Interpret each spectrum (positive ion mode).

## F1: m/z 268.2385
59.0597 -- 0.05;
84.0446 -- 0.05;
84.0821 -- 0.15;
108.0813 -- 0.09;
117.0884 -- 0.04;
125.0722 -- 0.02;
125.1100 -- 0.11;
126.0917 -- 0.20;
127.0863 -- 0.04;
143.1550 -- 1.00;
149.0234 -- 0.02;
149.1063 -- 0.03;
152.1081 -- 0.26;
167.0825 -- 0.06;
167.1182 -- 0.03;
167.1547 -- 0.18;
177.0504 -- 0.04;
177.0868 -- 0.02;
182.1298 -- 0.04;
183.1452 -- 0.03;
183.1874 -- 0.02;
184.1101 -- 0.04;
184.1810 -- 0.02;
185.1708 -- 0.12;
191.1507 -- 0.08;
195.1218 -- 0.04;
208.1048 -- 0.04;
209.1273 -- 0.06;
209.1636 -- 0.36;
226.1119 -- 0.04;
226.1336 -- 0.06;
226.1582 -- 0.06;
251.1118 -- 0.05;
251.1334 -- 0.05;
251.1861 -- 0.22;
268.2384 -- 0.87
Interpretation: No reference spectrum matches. No confident formula. Small ions: 167.1547 C10H19N2+, 152.1081 C9H14NO+, 143.1550 C8H19N2+, 108.0813 C7H10N+, 84.0821 C5H10N+, 84.0446 C4H6NO+. Possible markers: 84.0821 (lysine or pipecolate immonium). RT 477 s.

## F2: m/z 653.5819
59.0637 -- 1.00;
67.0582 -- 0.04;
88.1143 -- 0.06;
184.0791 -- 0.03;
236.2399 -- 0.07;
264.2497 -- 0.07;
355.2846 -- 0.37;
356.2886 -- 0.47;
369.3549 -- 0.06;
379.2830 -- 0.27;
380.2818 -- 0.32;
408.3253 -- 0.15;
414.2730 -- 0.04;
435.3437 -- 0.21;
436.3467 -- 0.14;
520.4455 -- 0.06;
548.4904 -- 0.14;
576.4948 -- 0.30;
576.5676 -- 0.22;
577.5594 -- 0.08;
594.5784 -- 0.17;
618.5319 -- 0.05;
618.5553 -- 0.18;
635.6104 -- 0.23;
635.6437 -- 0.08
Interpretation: Ion formula probably C39H77N2O5+. Another ion of the same compound would help confirm this. RT 480 s.

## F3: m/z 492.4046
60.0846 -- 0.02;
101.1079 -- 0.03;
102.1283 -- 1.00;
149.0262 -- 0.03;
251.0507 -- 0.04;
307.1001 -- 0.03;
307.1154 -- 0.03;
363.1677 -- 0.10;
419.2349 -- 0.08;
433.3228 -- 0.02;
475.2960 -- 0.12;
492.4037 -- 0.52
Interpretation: Ion formula probably C30H54NO4+. The call may need more than this one scan. RT 483 s.

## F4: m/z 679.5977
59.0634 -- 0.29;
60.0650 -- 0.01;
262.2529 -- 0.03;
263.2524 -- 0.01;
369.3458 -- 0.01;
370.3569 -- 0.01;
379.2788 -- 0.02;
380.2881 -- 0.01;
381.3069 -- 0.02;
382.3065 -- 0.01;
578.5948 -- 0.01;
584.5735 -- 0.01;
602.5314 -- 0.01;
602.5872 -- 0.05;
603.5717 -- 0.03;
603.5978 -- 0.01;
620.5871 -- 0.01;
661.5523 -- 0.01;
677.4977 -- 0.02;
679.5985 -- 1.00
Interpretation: Ion formula probably C41H79N2O5+. Another ion of the same compound would help confirm this. RT 484 s.

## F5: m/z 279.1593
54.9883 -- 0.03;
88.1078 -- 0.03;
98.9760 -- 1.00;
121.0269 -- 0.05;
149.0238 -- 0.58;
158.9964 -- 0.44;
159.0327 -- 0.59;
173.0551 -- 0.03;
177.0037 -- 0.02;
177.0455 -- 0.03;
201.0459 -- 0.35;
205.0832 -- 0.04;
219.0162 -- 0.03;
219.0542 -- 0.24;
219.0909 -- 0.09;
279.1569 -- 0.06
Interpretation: Ion formula probably C16H23O4+. May be an in-source fragment. Much of the strong signal is not assigned to this ion. RT 485 s.

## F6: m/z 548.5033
107.0497 -- 0.19 "C7H7O+";
149.0595 -- 0.42 "C9H9O2+";
163.1122 -- 0.07 "C11H15O+";
167.0693 -- 0.22;
205.1227 -- 0.03;
219.1740 -- 0.04;
419.3517 -- 0.90 "C27H47O3+";
475.4130 -- 1.00 "C31H55O3+";
531.4764 -- 0.13 "C35H63O3+";
548.5030 -- 0.73 "C35H66NO3+ (precursor)"
Interpretation: [M+NH4]+ of C35H62O3; probably Irganox 1076, CCCCCCCCCCCCCCCCCCOC(=O)CCc1cc(C(C)(C)C)c(O)c(C(C)(C)C)c1 or a near isomer. RT 487 s.
Candidates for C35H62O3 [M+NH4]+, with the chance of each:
  Irganox 1076, CCCCCCCCCCCCCCCCCCOC(=O)CCc1cc(C(C)(C)C)c(O)c(C(C)(C)C)c1 0.39
  octadecyl 3-(2,3-ditert-butyl-4-hydroxyphenyl)propanoate, CCCCCCCCCCCCCCCCCCOC(=O)CCc1ccc(O)c(C(C)(C)C)c1C(C)(C)C 0.03
  not listed 0.58

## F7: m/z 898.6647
184.0745 -- 0.01;
715.5830 -- 0.02;
715.6102 -- 0.02;
779.6041 -- 0.06;
815.6761 -- 0.02;
815.7057 -- 0.03;
837.6748 -- 0.04;
838.6816 -- 0.38;
839.5891 -- 0.18 "C49H85NaO7P+";
846.6673 -- 0.02;
898.6622 -- 1.00 "C52H94NNaO7P+ (precursor)"
Interpretation: C52H94NNaO7P+; most likely C52H94NO7P as [M+Na]+. No structure assigned. RT 489 s.

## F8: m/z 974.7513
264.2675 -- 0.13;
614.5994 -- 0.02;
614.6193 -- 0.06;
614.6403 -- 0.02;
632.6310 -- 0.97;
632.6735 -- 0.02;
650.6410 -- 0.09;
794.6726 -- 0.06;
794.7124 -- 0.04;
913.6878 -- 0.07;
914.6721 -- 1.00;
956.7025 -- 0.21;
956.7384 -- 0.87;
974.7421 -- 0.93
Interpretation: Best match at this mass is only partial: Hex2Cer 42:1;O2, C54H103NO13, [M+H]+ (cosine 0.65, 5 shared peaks). No confident formula. RT 489 s.

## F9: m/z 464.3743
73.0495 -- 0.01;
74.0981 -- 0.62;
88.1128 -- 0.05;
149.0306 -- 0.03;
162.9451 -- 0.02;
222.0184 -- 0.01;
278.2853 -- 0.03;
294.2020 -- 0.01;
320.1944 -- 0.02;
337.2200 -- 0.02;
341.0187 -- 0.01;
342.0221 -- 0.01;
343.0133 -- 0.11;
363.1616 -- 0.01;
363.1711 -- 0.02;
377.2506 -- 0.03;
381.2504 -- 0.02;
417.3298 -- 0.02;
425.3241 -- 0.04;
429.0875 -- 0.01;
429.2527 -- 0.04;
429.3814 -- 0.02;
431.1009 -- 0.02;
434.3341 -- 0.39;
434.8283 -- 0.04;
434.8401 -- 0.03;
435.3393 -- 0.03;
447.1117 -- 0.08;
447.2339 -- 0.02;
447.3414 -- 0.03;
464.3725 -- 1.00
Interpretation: Ion formula probably C28H50NO4+. This scan alone may not settle the call. RT 499 s.

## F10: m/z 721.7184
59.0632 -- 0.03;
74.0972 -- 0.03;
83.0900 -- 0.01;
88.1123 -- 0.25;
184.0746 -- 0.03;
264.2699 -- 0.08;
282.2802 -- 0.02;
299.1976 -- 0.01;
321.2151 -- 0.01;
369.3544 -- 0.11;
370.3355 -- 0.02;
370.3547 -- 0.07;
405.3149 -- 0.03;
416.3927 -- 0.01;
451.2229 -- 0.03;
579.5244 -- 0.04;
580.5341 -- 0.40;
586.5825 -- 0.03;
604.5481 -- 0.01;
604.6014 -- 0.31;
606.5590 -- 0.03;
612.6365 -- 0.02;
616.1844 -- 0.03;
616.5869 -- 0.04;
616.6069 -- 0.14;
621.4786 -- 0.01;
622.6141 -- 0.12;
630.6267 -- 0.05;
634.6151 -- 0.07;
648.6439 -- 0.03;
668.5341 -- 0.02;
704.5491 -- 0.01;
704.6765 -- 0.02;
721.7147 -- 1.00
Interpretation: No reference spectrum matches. No confident formula. Small ions: 88.1123 C5H14N+, 74.0972 C4H12N+. RT 501 s.

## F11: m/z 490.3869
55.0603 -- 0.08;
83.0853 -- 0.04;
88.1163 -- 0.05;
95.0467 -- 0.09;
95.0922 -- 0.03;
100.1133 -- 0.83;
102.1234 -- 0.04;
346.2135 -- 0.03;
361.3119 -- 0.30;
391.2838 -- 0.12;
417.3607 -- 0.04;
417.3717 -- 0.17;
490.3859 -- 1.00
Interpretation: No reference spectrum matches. Tentative formulas, best first: C30H52NO4+ (score 0.61, explains 69%). Top candidate: [M+H]+ of C30H51NO4. Assuming C30H52NO4+: main product ions: 417.3717 C28H49O2+, 391.2838 C24H39O4+, 361.3119 C24H41O2+, 100.1133 C6H14N+, 83.0853 C6H11+. RT 505 s.

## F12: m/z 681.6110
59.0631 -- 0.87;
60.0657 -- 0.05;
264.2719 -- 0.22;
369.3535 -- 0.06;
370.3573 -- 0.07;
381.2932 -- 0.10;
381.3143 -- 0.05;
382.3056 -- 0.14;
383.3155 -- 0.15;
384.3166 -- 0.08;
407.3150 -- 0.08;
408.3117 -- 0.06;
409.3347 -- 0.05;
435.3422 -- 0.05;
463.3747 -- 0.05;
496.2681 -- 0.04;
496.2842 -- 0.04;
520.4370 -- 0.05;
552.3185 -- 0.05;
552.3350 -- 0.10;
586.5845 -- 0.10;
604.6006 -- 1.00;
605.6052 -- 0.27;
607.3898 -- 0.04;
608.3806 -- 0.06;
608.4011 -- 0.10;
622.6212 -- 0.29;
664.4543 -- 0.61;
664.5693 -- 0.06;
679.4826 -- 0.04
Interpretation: Ion formula C41H81N2O5+; adduct and structure open. Another ion of the same compound would help confirm this. RT 506 s.

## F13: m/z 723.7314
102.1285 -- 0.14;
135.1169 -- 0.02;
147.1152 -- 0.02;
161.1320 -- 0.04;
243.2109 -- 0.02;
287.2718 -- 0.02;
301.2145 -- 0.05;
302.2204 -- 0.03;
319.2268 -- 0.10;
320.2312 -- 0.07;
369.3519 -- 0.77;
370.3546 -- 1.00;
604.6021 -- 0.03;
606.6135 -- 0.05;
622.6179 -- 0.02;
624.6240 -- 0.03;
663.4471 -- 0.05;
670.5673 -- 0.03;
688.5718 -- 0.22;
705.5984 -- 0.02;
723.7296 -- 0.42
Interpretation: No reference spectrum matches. Tentative formulas, best first: C46H95N2O3+ (score 0.46, explains 58%). Small ions: 102.1285 C6H16N+. RT 509 s.

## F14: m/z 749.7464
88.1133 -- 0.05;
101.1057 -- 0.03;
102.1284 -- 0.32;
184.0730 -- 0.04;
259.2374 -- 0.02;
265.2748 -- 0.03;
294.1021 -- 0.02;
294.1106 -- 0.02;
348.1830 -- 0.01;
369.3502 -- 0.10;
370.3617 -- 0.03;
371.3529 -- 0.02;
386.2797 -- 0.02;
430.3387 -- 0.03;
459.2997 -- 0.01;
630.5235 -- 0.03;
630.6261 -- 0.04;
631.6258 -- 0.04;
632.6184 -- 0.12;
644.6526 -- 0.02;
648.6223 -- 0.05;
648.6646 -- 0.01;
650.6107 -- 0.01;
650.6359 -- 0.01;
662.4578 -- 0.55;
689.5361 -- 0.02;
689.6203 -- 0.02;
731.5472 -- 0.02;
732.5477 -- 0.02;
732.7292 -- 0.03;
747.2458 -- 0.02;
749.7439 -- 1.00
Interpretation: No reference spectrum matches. No confident formula. Small ions: 102.1284 C6H16N+, 88.1133 C5H14N+. RT 509 s.

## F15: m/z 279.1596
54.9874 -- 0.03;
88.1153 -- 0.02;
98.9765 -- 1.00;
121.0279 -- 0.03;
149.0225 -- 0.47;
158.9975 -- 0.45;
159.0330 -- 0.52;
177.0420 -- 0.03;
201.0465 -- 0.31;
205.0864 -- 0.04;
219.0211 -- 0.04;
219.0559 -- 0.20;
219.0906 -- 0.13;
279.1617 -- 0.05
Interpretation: Likely calcium adduct ion: CaC10H27N2O4+. RT 510 s.

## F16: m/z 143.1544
58.0677 -- 0.01;
59.0630 -- 0.13;
84.0819 -- 0.07 "C5H10N+";
101.1085 -- 0.11 "C5H13N2+";
102.0947 -- 0.01;
143.1544 -- 1.00 "C8H19N2+ (precursor)"
Interpretation: C8H19N2+; most likely C8H18N2 as [M+H]+. No structure assigned. RT 513 s.
Candidates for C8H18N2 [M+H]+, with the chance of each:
  N,N'-di(propan-2-yl)ethene-1,2-diamine, CC(C)NC=CNC(C)C 0.06
  N,N'-di(propan-2-yl)ethanimidamide, CC(=NC(C)C)NC(C)C 0.06
  not listed 0.88

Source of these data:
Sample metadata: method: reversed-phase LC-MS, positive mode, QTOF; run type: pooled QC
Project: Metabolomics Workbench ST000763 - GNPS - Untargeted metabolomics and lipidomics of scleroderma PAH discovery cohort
